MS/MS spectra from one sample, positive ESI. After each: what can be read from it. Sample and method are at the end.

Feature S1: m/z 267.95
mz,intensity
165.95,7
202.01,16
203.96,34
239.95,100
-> Reads as inorganic or metal-containing ion. This scan alone may not settle the call. Confidence 0.78. RT = 2.1 min Collision energy 35.

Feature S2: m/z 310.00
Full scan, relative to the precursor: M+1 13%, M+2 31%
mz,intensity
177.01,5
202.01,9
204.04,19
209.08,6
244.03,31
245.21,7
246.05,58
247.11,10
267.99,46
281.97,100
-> Reads as inorganic or metal-containing ion. This scan alone may not settle the call. Confidence 0.78. RT = 2.1 min Collision energy 35.

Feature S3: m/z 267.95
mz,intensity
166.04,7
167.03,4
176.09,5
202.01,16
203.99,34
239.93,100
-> Reads as inorganic or metal-containing ion. Confidence 0.80. RT = 2.1 min Collision energy 35.

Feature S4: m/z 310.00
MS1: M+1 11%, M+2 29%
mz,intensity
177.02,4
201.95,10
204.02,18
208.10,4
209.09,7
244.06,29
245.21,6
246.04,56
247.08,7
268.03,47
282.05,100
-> Reads as inorganic or metal-containing ion. This scan alone may not settle the call. Confidence 0.78. RT = 2.2 min Collision energy 35.

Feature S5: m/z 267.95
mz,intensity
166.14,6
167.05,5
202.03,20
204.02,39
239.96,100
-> Reads as inorganic or metal-containing ion. This scan alone may not settle the call. Confidence 0.78. RT = 2.2 min Collision energy 35.

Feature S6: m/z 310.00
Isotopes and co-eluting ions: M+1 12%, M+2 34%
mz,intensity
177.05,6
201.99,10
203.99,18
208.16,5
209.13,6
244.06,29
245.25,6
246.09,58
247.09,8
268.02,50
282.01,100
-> Reads as inorganic or metal-containing ion. This scan alone may not settle the call. Confidence 0.78. RT = 2.2 min Collision energy 35.

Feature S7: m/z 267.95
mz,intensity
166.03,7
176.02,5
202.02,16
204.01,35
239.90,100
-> Reads as inorganic or metal-containing ion. This scan alone may not settle the call. Confidence 0.78. RT = 2.2 min Collision energy 35.

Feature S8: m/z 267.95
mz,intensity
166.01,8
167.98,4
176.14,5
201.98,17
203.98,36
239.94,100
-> Reads as inorganic or metal-containing ion. Confidence 0.80. RT = 2.2 min Collision energy 35.

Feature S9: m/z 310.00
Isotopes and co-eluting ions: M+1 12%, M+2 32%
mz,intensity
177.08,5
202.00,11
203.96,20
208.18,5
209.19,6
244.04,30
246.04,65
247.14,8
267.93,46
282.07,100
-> Reads as inorganic or metal-containing ion. This scan alone may not settle the call. Confidence 0.78. RT = 2.2 min Collision energy 35.

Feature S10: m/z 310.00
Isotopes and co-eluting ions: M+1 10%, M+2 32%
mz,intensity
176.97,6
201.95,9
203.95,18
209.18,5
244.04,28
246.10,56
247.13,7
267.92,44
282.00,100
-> Reads as inorganic or metal-containing ion. This scan alone may not settle the call. Confidence 0.78. RT = 2.3 min Collision energy 35.

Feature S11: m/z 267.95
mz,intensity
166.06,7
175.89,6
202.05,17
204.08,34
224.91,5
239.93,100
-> Reads as inorganic or metal-containing ion. This scan alone may not settle the call. Confidence 0.78. RT = 2.3 min Collision energy 35.

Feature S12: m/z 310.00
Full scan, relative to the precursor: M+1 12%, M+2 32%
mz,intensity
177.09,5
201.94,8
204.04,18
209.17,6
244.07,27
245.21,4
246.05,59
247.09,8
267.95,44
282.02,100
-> Reads as inorganic or metal-containing ion. This scan alone may not settle the call. Confidence 0.78. RT = 2.3 min Collision energy 35.

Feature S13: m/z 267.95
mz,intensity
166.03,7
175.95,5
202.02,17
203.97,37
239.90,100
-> Reads as inorganic or metal-containing ion. This scan alone may not settle the call. Confidence 0.78. RT = 2.3 min Collision energy 35.

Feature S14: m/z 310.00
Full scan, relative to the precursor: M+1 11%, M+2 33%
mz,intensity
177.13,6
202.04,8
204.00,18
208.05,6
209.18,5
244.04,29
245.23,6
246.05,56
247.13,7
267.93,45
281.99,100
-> Reads as inorganic or metal-containing ion. This scan alone may not settle the call. Confidence 0.78. RT = 2.3 min Collision energy 35.

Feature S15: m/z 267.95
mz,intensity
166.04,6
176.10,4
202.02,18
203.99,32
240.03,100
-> Reads as inorganic or metal-containing ion. This scan alone may not settle the call. Confidence 0.78. RT = 2.3 min Collision energy 35.

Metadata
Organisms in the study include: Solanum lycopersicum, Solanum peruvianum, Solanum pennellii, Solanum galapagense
Mass spectrometer: LTQ-FT (Thermo Fisher Scientific)
Run details: tissue: fruit; cultivar: LA1589; organism: Solanum pimpinellifolium
Study: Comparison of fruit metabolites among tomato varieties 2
